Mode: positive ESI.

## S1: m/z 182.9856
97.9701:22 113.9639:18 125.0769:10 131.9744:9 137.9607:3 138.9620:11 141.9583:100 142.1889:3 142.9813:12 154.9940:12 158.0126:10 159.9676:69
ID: Reads as inorganic or metal-containing ion. tR 239 s.

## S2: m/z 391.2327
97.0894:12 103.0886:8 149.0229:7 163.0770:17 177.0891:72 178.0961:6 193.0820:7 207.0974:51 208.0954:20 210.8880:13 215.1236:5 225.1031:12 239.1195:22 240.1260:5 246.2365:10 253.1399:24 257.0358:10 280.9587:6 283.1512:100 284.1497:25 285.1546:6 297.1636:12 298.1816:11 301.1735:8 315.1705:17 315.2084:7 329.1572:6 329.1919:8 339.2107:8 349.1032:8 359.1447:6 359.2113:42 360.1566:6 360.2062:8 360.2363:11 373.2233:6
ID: Best ion formula, uncertain: C15H31N6O6+. Likely class: Organonitrogen compounds. tR 225 s.
Peak assignments: m/z 329.1919 C13H25N6O4+ | m/z 329.1572 C12H21N6O5+ | m/z 283.1512 C13H21N3O4+• | m/z 253.1399 C9H21N2O6+ | m/z 215.1236 C7H15N6O2+ | m/z 177.0891 C7H9N6+ | m/z 149.0229 C8H5O3+
Chance of each structure for C15H30N6O6 [M+H]+: 0.43 Hexa(methoxymethyl)melamine, COCN(COC)c1nc(N(COC)COC)nc(N(COC)COC)n1 | 0.57 not listed

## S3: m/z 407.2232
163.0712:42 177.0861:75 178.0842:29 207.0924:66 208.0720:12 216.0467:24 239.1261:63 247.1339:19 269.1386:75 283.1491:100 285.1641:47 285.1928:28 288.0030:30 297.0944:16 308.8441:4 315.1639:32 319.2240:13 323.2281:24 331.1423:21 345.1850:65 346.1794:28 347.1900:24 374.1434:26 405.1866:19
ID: Best ion formula, uncertain: C15H31N6O7+. A better scan would help confirm this. tR 220 s.
Peak assignments: m/z 347.1900 C14H27N4O6+ | m/z 323.2281 C13H31N4O5+ | m/z 285.1928 C13H25N4O3+ | m/z 283.1491 C10H23N2O7+ | m/z 208.0720 C9H10N3O3+ | m/z 177.0861 C6H13N2O4+ | m/z 163.0712 C5H11N2O4+
Chance of each structure for C15H30N6O7 [M+H]+: 0.31 COCOCN(COC)c1nc(N(CO)COC)nc(N(COC)COC)n1 | 0.69 not listed

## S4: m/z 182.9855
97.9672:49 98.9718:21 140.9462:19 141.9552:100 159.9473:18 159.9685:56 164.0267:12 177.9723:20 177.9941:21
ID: Probably not a sample metabolite as such: iron adduct ion, FeC5H7N2O2+. tR 231 s.

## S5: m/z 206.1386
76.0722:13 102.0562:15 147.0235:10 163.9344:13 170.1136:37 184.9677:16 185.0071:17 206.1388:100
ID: Best ion formula, uncertain: C9H20NO4+. tR 213 s.

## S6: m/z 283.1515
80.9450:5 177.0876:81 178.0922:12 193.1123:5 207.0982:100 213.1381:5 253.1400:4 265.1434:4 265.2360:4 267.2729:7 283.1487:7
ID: Best ion formula, uncertain: C11H19N6O3+. May be an in-source fragment. tR 235 s.
Peak assignments: m/z 283.1487 C11H19N6O3+ (precursor) | m/z 253.1400 C10H17N6O2+ | m/z 207.0982 C8H11N6O+ | m/z 177.0876 C7H9N6+

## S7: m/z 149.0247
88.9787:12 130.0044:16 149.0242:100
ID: Best ion formula, uncertain: C8H5O3+. A better scan would help confirm this. tR 210 s.

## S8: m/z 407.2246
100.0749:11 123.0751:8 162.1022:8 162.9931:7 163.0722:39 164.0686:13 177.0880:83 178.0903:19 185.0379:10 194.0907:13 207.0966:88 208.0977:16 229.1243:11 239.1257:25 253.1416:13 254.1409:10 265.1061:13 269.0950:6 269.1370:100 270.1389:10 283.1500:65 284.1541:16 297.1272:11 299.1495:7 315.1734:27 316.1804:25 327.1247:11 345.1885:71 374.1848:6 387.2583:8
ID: Likely formula C15H30N6O7 ([M+H]+, ion C15H31N6O7+). tR 215 s.
Peak assignments: m/z 345.1885 C13H25N6O5+ | m/z 316.1804 C9H26N5O7+ | m/z 283.1500 C10H23N2O7+ | m/z 239.1257 C11H17N3O3+• | m/z 207.0966 C7H15N2O5+ | m/z 162.1022 C9H12N3+ | m/z 100.0749 C5H10NO+
Chance of each structure for C15H30N6O7 [M+H]+: 0.49 COCOCN(COC)c1nc(N(CO)COC)nc(N(COC)COC)n1 | 0.51 not listed

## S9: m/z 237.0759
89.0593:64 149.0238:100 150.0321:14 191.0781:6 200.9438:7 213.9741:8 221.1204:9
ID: Composition C12H13O5+; not identified further. A better scan would help confirm this. tR 210 s.
Peak assignments: m/z 150.0321 C8H6O3+• | m/z 149.0238 C8H5O3+ | m/z 89.0593 C4H9O2+

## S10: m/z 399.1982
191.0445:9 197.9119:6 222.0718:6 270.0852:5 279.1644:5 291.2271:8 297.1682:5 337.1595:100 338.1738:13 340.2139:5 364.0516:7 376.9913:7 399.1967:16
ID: Likely COCN(CO)c1nc(N(COC)COC)nc(N(COC)COC)n1 (C14H28N6O6, [M+Na]+). Likely class: Organonitrogen compounds. Another ion of the same compound would help confirm this. tR 207 s.
Peak assignments: m/z 399.1967 C14H28N6NaO6+ (precursor) | m/z 297.1682 C12H21N6O3+ | m/z 279.1644 C10H23N4O5+ | m/z 222.0718 C6H12N3O6+ | m/z 191.0445 C9H7N2O3+

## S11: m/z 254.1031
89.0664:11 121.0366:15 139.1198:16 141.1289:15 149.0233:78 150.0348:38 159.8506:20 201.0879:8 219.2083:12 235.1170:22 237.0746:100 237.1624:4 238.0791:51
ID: Best ion formula, uncertain: C12H16NO5+. A better scan would help confirm this. tR 208 s.
Peak assignments: m/z 237.0746 C12H13O5+ | m/z 149.0233 C8H5O3+

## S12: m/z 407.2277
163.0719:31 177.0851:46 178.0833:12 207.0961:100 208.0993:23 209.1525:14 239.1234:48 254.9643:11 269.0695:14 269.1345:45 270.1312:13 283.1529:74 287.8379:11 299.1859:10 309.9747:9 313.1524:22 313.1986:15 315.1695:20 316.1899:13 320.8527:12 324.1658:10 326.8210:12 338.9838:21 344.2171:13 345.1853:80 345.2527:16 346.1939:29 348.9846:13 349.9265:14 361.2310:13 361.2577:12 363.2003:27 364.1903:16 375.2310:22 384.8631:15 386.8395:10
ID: Best ion formula, uncertain: C15H31N6O7+. A better scan would help confirm this. tR 218 s.
Peak assignments: m/z 346.1939 C13H26N6O5+• | m/z 344.2171 C14H28N6O4+• | m/z 324.1658 C14H22N5O4+ | m/z 313.1524 C13H21N4O5+ | m/z 283.1529 C13H21N3O4+• | m/z 269.1345 C9H21N2O7+ | m/z 239.1234 C8H19N2O6+
Chance of each structure for C15H30N6O7 [M+H]+: 0.31 COCOCN(COC)c1nc(N(CO)COC)nc(N(COC)COC)n1 | 0.69 not listed

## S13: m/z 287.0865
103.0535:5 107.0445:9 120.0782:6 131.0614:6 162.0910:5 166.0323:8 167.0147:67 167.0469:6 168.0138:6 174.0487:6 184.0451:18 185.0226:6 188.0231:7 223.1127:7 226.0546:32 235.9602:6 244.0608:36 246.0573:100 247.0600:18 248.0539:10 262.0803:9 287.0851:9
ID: Composition C12H16FN2O3S+; not identified further. Another ion of the same compound would help confirm this. tR 214 s.

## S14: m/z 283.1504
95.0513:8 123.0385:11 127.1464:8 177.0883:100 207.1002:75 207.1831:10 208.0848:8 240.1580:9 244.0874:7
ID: Best ion formula, uncertain: C11H19N6O3+. May be an in-source fragment. tR 233 s.
Peak assignments: m/z 177.0883 C7H9N6+

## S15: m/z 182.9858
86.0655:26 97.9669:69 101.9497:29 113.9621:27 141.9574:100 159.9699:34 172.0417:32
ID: Reads as inorganic or metal-containing ion. A better scan would help confirm this. tR 236 s.

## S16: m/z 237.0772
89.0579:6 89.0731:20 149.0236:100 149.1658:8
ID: Likely formula C12H12O5 ([M+H]+, ion C12H13O5+). A better scan would help confirm this. tR 207 s.
Peak assignments: m/z 149.0236 C8H5O3+

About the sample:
Organism or sample type: Homo sapiens
Mass spectrometer: maXis
Preparation in this study: Saliva extracted with methanol-water (4:1); reverse-phase C18 LC-MS/MS, positive electrospray ionisation, maXis QTOF; features processed with MZmine2 and GNPS.
Clinical group: severe dental caries
Material: saliva
Extract: methanol-water (4:1)
Method: C18 reverse phase, ESI positive, maXis
Dentition stage: Mixed
Dataset: Children Saliva
Tags: Saliva Childhood Caries Health
MassIVE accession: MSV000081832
